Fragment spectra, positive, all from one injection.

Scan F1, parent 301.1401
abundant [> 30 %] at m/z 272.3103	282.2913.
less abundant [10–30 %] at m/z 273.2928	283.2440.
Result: Tentative composition C16H22NaO4+. Some main peaks are unassigned, so the spectrum may be mixed. Retention time: 495 s.

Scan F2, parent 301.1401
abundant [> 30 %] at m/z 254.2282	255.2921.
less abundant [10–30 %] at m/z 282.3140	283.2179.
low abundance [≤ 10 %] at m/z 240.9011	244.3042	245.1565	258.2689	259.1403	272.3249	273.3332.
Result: The ion is C16H22NaO4+. A better scan would help confirm this. Retention time: 440 s.

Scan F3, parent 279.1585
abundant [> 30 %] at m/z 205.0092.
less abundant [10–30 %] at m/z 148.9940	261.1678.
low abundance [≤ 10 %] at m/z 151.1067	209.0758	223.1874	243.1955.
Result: The ion is C16H23O4+. A better scan would help confirm this. Some main peaks are unassigned, so the spectrum may be mixed. Retention time: 502 s.

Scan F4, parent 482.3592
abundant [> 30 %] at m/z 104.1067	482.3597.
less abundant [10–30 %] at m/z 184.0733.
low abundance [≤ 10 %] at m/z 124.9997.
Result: Probably LPC O-16:0, C24H52NO6P, as [M+H]+. Estimated probability 0.84. Retention time: 492 s.
Peaks: m/z 482.3597 precursor; m/z 184.0733 C5H15NO4P+; m/z 104.1067 C5H14NO+

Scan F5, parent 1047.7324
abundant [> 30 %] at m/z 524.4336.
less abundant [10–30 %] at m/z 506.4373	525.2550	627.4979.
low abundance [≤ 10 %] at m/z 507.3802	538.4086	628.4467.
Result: The ion is C52H109N2O14P2+. A better scan would help confirm this. Some main peaks are unassigned, so the spectrum may be mixed. Retention time: 537 s.

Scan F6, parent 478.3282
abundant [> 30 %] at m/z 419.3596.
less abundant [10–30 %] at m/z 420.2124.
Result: The ion is C24H49NO6P+. A better scan would help confirm this. Retention time: 443 s.

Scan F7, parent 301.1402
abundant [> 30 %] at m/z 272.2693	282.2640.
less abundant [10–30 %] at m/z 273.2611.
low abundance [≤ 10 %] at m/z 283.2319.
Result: Tentative composition C16H22NaO4+. Some main peaks are unassigned, so the spectrum may be mixed. Retention time: 527 s.

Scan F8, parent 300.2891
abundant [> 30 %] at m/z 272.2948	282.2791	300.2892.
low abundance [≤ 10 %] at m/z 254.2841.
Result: C18H38NO2+; most likely C18H37NO2 as [M+H]+. No structure assigned. Estimated probability 0.77. Retention time: 530 s.
Peaks: m/z 300.2892 precursor; m/z 282.2791 C18H36NO+ loss of H2O; m/z 272.2948 C17H38NO+ loss of CO

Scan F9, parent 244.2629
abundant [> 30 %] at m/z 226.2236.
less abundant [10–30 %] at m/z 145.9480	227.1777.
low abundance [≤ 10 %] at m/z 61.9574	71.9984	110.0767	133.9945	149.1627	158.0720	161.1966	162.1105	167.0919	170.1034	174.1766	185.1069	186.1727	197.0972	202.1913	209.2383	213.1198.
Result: Tentative composition C15H34NO+. A better scan would help confirm this. Some main peaks are unassigned, so the spectrum may be mixed. Retention time: 441 s.

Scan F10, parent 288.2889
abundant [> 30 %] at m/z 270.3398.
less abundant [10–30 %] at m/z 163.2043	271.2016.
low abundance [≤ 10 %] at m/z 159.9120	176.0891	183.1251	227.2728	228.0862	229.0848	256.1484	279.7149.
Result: Tentative composition C17H38NO2+. Retention time: 457 s.

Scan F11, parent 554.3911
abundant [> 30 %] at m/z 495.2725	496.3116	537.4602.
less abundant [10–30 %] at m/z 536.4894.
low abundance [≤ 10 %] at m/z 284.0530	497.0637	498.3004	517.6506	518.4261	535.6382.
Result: Tentative composition C26H57N3O7P+. A better scan would help confirm this. Retention time: 456 s.

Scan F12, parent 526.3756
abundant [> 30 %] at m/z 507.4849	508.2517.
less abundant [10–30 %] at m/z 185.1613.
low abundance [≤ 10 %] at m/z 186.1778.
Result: Tentative composition C26H55NO7P+. The selected precursor is its M+2 isotope peak. Retention time: 535 s.

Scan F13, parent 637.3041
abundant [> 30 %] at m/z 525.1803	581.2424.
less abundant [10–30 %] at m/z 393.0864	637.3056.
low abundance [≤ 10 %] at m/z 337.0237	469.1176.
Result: Losses from the precursor: C4H8 to 581.2424. Candidate ion formulas, none certain: C29H49O15+ (score 0.84, explains 93%). Top candidate: [M+H]+ of C29H48O15. Assuming C29H49O15+: fragments: 581.2424 C25H41O15+, 525.1803 C21H33O15+, 469.1176 C17H25O15+, 393.0864 C11H21O15+, 337.0237 C7H13O15+. Retention time: 469 s.

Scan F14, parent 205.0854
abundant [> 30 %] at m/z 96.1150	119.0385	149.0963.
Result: Tentative composition C12H13O3+. Retention time: 437 s.

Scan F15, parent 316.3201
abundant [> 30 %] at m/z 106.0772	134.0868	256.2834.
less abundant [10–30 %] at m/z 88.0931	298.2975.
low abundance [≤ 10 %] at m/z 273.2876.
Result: The ion is C19H42NO2+. Retention time: 533 s.

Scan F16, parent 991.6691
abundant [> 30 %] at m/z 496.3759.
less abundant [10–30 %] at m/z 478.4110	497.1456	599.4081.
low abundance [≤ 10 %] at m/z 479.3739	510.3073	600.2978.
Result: The ion is C48H101N2O14P2+. A better scan would help confirm this. Estimated probability 0.96. Retention time: 442 s.
Peaks: m/z 510.3073 C27H44NO8+; m/z 496.3759 C25H55NO6P+; m/z 478.4110 C26H56NO6+

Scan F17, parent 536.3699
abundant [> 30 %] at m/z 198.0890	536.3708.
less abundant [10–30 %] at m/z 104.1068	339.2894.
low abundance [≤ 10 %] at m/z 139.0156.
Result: Probably LPC 19:1 or its isomer PC O-19:1, C27H54NO7P, as [M+H]+. Estimated probability 0.83. Retention time: 529 s.
Peaks: m/z 536.3708 precursor; m/z 339.2894 C21H39O3+ loss of C6H16NO4P; m/z 198.0890 C6H17NO4P+; m/z 104.1068 C5H14NO+

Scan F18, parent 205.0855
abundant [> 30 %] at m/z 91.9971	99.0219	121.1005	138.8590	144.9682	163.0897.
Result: Tentative composition C12H13O3+. Retention time: 493 s.

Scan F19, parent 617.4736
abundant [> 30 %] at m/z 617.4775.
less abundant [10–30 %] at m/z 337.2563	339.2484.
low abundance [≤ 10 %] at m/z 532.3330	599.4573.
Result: Tentative composition C36H66NaO6+. A better scan would help confirm this. Retention time: 497 s.

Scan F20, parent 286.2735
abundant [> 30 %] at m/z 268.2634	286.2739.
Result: A weak lead: SPB 17:1;O2, C17H35NO2, [M+H]+. Estimated probability 0.53. Retention time: 528 s.
Peaks: m/z 286.2739 precursor; m/z 268.2634 C17H34NO+ loss of H2O

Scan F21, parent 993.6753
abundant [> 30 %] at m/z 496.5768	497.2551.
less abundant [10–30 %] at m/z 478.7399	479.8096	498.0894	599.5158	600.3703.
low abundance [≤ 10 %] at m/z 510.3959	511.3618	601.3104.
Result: The ion is C48H101N2O14P2+. The selected precursor is its M+2 isotope peak. Retention time: 444 s.

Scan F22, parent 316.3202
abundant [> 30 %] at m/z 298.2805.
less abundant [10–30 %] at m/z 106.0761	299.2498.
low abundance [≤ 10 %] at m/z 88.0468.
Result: Tentative composition C19H42NO2+. Retention time: 503 s.

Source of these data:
Organism: Homo sapiens
Material: plasma
Method: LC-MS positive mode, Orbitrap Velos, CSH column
Extract: modified Folch chloroform/methanol
Project: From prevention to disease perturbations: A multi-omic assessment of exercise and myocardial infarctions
